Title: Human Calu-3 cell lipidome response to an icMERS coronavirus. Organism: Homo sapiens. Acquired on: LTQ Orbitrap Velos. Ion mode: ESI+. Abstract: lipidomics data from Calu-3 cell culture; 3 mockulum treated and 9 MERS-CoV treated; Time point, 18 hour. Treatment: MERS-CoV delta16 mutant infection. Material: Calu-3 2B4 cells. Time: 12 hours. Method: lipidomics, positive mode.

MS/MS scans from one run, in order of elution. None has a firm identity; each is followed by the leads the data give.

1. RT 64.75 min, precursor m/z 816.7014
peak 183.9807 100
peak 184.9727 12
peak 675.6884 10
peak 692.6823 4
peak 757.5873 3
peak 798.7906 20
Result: Tentative composition C47H96N2O6P+. What was isolated is the M+1 isotope of that ion.

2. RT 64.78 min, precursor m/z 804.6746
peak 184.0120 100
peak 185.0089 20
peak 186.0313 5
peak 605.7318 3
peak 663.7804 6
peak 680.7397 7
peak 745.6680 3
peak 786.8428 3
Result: Tentative composition C46H93NO7P+. What was isolated is the M+2 isotope of that ion.

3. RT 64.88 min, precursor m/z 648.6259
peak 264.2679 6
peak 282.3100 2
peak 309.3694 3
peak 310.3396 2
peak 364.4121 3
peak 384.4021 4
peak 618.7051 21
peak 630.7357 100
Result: Tentative composition C42H82NO3+. A better scan would help confirm this. Some main peaks are unassigned, so the spectrum may be mixed.

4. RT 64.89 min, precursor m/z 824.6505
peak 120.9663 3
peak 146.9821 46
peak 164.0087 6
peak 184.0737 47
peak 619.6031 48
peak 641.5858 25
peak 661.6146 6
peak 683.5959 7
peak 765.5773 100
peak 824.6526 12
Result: Tentative composition C46H92NNaO7P+. Class: Glycerophospholipids.
Fragment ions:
  824.6526 precursor
  765.5773 C43H83NaO7P+
  661.6146 C43H81O4+
  164.0087 C2H8NNaO4P+
  146.9821 C2H5NaO4P+

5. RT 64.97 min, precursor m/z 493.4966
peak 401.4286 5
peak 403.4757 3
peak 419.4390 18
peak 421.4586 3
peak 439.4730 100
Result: Ion formula C33H65O2+; adduct and structure open. This ion alone may not settle the call. Some main peaks are unassigned, so the spectrum may be mixed.

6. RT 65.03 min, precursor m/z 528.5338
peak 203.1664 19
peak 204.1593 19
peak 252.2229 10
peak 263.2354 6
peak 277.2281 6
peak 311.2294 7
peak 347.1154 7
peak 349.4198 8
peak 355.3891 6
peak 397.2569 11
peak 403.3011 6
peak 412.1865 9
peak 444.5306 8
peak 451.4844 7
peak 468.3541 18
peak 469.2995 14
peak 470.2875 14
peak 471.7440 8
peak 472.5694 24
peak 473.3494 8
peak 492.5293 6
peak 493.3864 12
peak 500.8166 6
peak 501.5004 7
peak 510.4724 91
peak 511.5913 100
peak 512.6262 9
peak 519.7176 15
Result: Tentative composition C33H70NO3+. A better scan would help confirm this.

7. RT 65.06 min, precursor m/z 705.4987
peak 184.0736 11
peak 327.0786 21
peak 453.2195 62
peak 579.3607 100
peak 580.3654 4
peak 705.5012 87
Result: Tentative composition C45H70O4P+. A better scan would help confirm this.
Fragment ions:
  705.5012 precursor
  579.3607 C36H52O4P+
  453.2195 C27H34O4P+
  327.0786 C18H16O4P+
Chance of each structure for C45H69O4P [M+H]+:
  tris(4-nonylphenyl) phosphate, CCCCCCCCCc1ccc(OP(=O)(Oc2ccc(CCCCCCCCC)cc2)Oc2ccc(CCCCCCCCC)cc2)cc1 (0.05)
  tris(2-nonylphenyl) phosphate, CCCCCCCCCc1ccccc1OP(=O)(Oc1ccccc1CCCCCCCCC)Oc1ccccc1CCCCCCCCC (0.05)
  other (0.90)

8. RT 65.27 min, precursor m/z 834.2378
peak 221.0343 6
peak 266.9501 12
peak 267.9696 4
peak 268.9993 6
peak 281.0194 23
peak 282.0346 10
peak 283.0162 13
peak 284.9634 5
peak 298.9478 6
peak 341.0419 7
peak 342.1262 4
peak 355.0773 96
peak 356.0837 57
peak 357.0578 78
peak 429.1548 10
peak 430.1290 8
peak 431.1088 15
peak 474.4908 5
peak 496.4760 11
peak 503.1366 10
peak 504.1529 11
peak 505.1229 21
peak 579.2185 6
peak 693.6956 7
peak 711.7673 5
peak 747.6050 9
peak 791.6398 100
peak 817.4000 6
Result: Reads as siloxane background ion. A better scan would help confirm this.
